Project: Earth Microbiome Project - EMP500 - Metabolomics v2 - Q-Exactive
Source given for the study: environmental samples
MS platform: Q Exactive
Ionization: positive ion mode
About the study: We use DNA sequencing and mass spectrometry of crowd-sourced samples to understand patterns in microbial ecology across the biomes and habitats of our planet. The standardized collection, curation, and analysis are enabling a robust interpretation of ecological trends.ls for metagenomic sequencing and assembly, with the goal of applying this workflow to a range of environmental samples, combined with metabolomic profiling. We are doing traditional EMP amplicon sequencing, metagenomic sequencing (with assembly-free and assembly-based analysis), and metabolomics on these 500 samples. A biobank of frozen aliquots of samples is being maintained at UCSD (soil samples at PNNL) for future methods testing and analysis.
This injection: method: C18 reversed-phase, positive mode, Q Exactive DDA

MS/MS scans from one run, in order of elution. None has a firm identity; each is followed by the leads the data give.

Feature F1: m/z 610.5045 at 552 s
573.4612 <9>; 472.5770 <10>; 317.2084 <22>; 312.7257 <7>; 297.2433 <17>; 279.2314 <100> = C18H31O2+; 226.1438 <7> = C12H20NO3+; 213.0817 <7>; 183.1381 <62> = C11H19O2+; 169.1586 <10> = C11H21O+; 169.1230 <33> = C10H17O2+; 155.1063 <11> = C9H15O2+; 153.1267 <17> = C10H17O+; 151.1480 <8> = C11H19+; 149.1315 <8> = C11H17+; 135.1167 <15> = C10H15+; 123.1168 <14> = C9H15+; 121.1012 <8>; 109.1015 <17> = C8H13+; 106.0045 <8>; 95.0855 <24> = C7H11+; 93.0698 <9> = C7H9+; 81.0701 <27> = C6H9+; 74.0985 <6>; 71.0856 <6> = C5H11+; 69.0705 <7> = C5H9+; 67.0546 <14> = C5H7+; 57.0704 <22> = C4H9+
Best ion formula, uncertain: C36H68NO6+.

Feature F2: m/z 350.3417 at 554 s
350.3415 <100> = C23H44NO+ (precursor); 178.9465 <1>; 154.1223 <2> = C9H16NO+ (C14H28 lost); 112.0756 <15> = C6H10NO+; 86.0964 <23> = C5H12N+; 83.0853 <2> = C6H11+; 69.0702 <7> = C5H9+
A weak lead: FA 18:1 amide of piperidine, C23H43NO, [M+H]+.

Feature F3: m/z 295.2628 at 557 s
277.2163 <100>; 245.2268 <35> = C18H29+ (CH6O2 lost); 179.1430 <30> = C12H19O+ (C7H16O lost); 161.1325 <32> = C12H17+ (C7H18O2 lost); 151.1117 <40> = C10H15O+ (C9H20O lost); 149.1326 <22> = C11H17+ (C8H18O2 lost); 147.1166 <29> = C11H15+ (C8H20O2 lost); 137.0961 <25> = C9H13O+ (C10H22O lost); 135.1173 <34> = C10H15+ (C9H20O2 lost); 133.1011 <47>; 121.1009 <40>; 119.0855 <26> = C9H11+ (C10H24O2 lost); 111.0805 <27> = C7H11O+ (C12H24O lost); 109.1012 <55> = C8H13+ (C11H22O2 lost); 107.0854 <32> = C8H11+ (C11H24O2 lost); 99.0802 <32> = C6H11O+ (C13H24O lost); 97.1011 <51> = C7H13+ (C12H22O2 lost); 95.0855 <69> = C7H11+; 95.0489 <22> = C6H7O+; 93.0697 <49> = C7H9+; 83.0857 <50> = C6H11+; 81.0701 <80> = C6H9+; 79.0544 <25> = C6H7+; 71.0858 <37> = C5H11+; 69.0702 <60> = C5H9+; 67.0546 <56> = C5H7+; 57.0703 <28> = C4H9+; 55.0548 <33> = C4H7+
The ion is C19H35O2+. Class: Fatty Acyls.

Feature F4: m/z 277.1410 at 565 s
277.1409 <46> = C14H22NaO4+ (precursor); 259.2059 <30>; 165.1272 <18> = C11H17O+ (C3H5NaO3 lost); 163.1479 <18> = C12H19+ (C2H3NaO4 lost); 163.1115 <23> = C11H15O+ (C3H7NaO3 lost); 161.1324 <35> = C12H17+ (C2H5NaO4 lost); 151.1117 <22> = C10H15O+ (C4H7NaO3 lost); 149.1323 <41> = C11H17+ (C3H5NaO4 lost); 147.1166 <31> = C11H15+ (C3H7NaO4 lost); 135.1167 <54> = C10H15+ (C4H7NaO4 lost); 133.1008 <37>; 121.1011 <59>; 119.0856 <29> = C9H11+ (C5H11NaO4 lost); 109.1013 <26> = C8H13+ (C6H9NaO4 lost); 107.0855 <61> = C8H11+ (C6H11NaO4 lost); 105.0699 <31> = C8H9+ (C6H13NaO4 lost); 99.0803 <25> = C6H11O+ (C8H11NaO3 lost); 95.0855 <54> = C7H11+ (C7H11NaO4 lost); 93.0699 <100> = C7H9+ (C7H13NaO4 lost); 91.0543 <27> = C7H7+ (C7H15NaO4 lost); 85.0648 <19> = C5H9O+ (C9H13NaO3 lost); 83.0855 <25> = C6H11+ (C8H11NaO4 lost); 81.0700 <62> = C6H9+ (C8H13NaO4 lost); 79.0544 <48> = C6H7+ (C8H15NaO4 lost); 71.0858 <28> = C5H11+; 69.0702 <32> = C5H9+; 67.0546 <42> = C5H7+; 57.0702 <20> = C4H9+
Likely formula C14H22O4 ([M+Na]+, ion C14H22NaO4+).

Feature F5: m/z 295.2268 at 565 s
295.2270 <65> = C18H31O3+ (precursor); 277.2157 <100> = C18H29O2+ (H2O lost); 175.1474 <16> = C13H19+ (C5H12O3 lost); 165.1268 <19> = C11H17O+ (C7H14O2 lost); 161.1322 <17> = C12H17+ (C6H14O3 lost); 151.1113 <26> = C10H15O+ (C8H16O2 lost); 149.1323 <16> = C11H17+ (C7H14O3 lost); 147.1170 <18> = C11H15+ (C7H16O3 lost); 137.0957 <27> = C9H13O+ (C9H18O2 lost); 135.1166 <22> = C10H15+ (C8H16O3 lost); 133.1009 <27>; 121.1013 <29>; 119.0854 <23> = C9H11+ (C9H20O3 lost); 111.0804 <23> = C7H11O+ (C11H20O2 lost); 109.1011 <38> = C8H13+ (C10H18O3 lost); 107.0855 <34> = C8H11+ (C10H20O3 lost); 105.0699 <21> = C8H9+ (C10H22O3 lost); 99.0803 <17> = C6H11O+ (C12H20O2 lost); 97.1015 <23> = C7H13+ (C11H18O3 lost); 95.0858 <39> = C7H11+; 93.0700 <42> = C7H9+; 83.0856 <26> = C6H11+; 81.0700 <71> = C6H9+; 79.0544 <21> = C6H7+; 71.0858 <30> = C5H11+; 69.0701 <26> = C5H9+; 67.0546 <42> = C5H7+; 55.0547 <21> = C4H7+
A weak lead: FA 18:3;O, C18H30O3, [M+H]+.

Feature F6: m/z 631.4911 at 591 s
631.4886 <61> = C37H68NaO6+ (precursor); 568.2100 <7>; 479.8408 <7>; 349.2355 <100> = C19H34NaO4+; 333.2424 <12> = C21H33O3+; 249.1452 <10> = C13H22NaO3+; 209.1146 <22> = C10H18NaO3+; 195.1949 <6>; 128.1346 <7>; 72.0949 <7>; 59.9019 <6>; 56.9942 <6> = H2NaO2+
Best ion formula, uncertain: C37H68NaO6+. A better scan would help confirm this.
